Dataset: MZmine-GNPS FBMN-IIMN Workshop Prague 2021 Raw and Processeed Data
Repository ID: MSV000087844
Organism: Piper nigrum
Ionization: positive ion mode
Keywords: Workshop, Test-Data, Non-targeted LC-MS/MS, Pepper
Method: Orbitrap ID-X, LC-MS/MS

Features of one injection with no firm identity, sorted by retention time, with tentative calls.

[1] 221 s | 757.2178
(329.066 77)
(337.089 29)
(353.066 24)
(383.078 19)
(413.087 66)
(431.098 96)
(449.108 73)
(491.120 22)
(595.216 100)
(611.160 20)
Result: Ion formula C33H41O20+; adduct and structure open.

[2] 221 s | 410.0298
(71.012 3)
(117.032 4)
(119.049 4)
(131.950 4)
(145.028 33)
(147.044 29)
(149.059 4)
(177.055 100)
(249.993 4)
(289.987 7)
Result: Candidate ion formulas, none certain: C15H12N3O9S+ (87% of fragment height).

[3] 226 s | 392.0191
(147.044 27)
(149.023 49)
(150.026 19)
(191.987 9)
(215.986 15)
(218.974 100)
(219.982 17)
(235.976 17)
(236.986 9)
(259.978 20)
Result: Likely inorganic or metal-containing ion.
